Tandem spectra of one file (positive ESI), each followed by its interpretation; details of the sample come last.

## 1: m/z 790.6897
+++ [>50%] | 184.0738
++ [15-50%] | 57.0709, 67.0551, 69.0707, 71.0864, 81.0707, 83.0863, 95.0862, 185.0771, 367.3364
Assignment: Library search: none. No confident formula. Fragments with one fitting formula: 95.0862 C7H11+, 83.0863 C6H11+, 81.0707 C6H9+, 71.0864 C5H11+, 69.0707 C5H9+, 67.0551 C5H7+, 57.0709 C4H9+. Elutes at 15.6 min.

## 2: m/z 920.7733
+++ [>50%] | 88.1127, 102.1283, 920.7725 [C59H102NO6+ precursor]
++ [15-50%] | 67.0551 [C5H7+], 74.0974, 81.0706 [C6H9+], 91.9284, 91.9343, 95.0860 [C7H11+]
+ [<15%] | 85.1019 [C6H13+]
Assignment: Best ion formula, uncertain: C59H102NO6+. Elutes at 16.7 min.

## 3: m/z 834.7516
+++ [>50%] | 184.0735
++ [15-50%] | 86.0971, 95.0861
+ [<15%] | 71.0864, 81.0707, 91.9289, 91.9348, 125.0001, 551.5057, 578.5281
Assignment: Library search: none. No confident formula. Fragments with one fitting formula: 95.0861 C7H11+, 86.0971 C5H12N+, 81.0707 C6H9+, 71.0864 C5H11+. Elutes at 16.8 min.

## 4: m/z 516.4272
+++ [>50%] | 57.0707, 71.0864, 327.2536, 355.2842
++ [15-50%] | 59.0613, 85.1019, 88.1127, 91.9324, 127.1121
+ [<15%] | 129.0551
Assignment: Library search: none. Ranked ion formulas (unconfirmed): C29H58NO6+ (score 0.52, explains 75%). If C29H58NO6+: main product ions: 355.2842 C21H39O4+, 327.2536 C19H35O4+, 129.0551 C6H9O3+, 127.1121 C8H15O+, 85.1019 C6H13+, 71.0864 C5H11+, 57.0707 C4H9+. Elutes at 18.3 min.

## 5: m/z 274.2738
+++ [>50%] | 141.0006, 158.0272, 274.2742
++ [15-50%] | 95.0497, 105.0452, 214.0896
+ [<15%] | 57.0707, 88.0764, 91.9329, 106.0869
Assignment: The ion is C16H36NO2+. Some main peaks are unassigned, so the spectrum may be mixed. Elutes at 16.8 min.

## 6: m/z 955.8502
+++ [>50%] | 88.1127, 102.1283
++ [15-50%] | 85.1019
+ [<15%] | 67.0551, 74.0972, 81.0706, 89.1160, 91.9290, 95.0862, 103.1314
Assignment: Best ion formula, uncertain: C61H112NO6+. The selected precursor is its M+1 isotope peak. Elutes at 16.1 min.

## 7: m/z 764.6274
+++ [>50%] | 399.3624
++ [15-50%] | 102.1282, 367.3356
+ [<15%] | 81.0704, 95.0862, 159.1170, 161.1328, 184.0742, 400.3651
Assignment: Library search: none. No confident formula. Fragments with one fitting formula: 161.1328 C12H17+, 102.1282 C6H16N+, 95.0862 C7H11+, 81.0704 C6H9+. Elutes at 16.2 min.

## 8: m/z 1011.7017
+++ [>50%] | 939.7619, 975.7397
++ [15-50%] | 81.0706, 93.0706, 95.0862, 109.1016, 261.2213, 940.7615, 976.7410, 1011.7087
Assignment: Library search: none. No confident formula. Fragments with one fitting formula: 109.1016 C8H13+, 95.0862 C7H11+, 93.0706 C7H9+, 81.0706 C6H9+. Elutes at 15.0 min.

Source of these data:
Source: Homo sapiens
Mass spectrometer: Q-Exactive
Preparation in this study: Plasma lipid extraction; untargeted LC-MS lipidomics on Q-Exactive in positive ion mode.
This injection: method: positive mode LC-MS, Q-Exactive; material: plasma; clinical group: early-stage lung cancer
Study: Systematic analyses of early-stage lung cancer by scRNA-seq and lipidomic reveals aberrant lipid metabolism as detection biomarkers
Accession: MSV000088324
